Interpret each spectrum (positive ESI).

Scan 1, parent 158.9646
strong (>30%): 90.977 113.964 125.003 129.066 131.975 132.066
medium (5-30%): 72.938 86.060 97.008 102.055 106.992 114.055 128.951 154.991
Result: Reads as inorganic or metal-containing ion. (p = 0.80). Eluted at 282 s.

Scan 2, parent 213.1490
strong (>30%): 73.040 83.086 [C6H11+] 95.086 [C7H11+] 109.101 [C8H13+] 121.101 [C9H13+ (C3H8O3 lost)] 137.096 [C9H13O+ (C3H8O2 lost)] 149.133 [C11H17+ (CH2O2 + H2O lost)] 177.128 [C12H17O+ (2 H2O lost)] 195.138 [C12H19O2+ (H2O lost)]
medium (5-30%): 69.070 [C5H9+] 88.076 97.101 [C7H13+] 111.081 [C7H11O+] 119.086 [C9H11+ (C3H10O3 lost)]
Result: Ion C12H21O3+, likely [M+H]+ of C12H20O3; structure open. (p = 0.96). Eluted at 285 s.

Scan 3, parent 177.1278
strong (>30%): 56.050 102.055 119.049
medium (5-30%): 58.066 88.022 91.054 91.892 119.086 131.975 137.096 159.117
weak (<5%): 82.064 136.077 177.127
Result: Best ion formula, uncertain: C12H17O+. Some main peaks are unassigned, so the spectrum may be mixed. Eluted at 286 s.

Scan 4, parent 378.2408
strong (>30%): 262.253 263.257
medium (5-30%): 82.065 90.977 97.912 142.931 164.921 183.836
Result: Ion formula C18H37NO5P+; adduct and structure open. Eluted at 315 s.

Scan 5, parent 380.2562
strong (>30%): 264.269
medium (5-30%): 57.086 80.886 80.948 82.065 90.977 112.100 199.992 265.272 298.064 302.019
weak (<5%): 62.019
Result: Likely the lipid SPBP 18:1;O2 (C18H38NO5P, [M+H]+). Some main peaks are unassigned, so the spectrum may be mixed. Eluted at 333 s.

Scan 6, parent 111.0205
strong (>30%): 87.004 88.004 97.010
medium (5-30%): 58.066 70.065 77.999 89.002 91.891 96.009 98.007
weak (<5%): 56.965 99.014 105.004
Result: Not annotated. Eluted at 335 s.

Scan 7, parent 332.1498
strong (>30%): 149.060 [C9H9O2+]
medium (5-30%): 105.034 [C7H5O+] 119.086 [C9H11+] 128.954 150.063 296.231
weak (<5%): 61.040 62.074 80.948 91.891 109.101 216.270 268.872
Result: [M+NH4]+ of C18H18O5; best candidate, uncertain: Diethylene glycol dibenzoate, O=C(OCCOCCOC(=O)c1ccccc1)c1ccccc1. This scan alone may not settle the call. (p = 0.70). Eluted at 366 s.
Possible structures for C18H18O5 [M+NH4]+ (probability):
- Diethylene glycol dibenzoate, O=C(OCCOCCOC(=O)c1ccccc1)c1ccccc1, p=70%
- 2-phenyl-2-[(2-phenyl-1,3-dioxolan-2-yl)oxy]-1,3-dioxolane, c1ccc(C2(OC3(c4ccccc4)OCCO3)OCCO2)cc1, p=4%
- not listed, p=26%

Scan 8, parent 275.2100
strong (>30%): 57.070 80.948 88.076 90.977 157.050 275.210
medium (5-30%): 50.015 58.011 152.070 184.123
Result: Best ion formula, uncertain: C15H28N2NaO+. Another ion of the same compound would help confirm this. Eluted at 384 s.

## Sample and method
Species: Rattus norvegicus
Acquired on: Q Exactive
Run details: sex: male
Dataset: Nicotine Feeding Response Metabolomics
Tags: nicotine, untargetted metabolomics
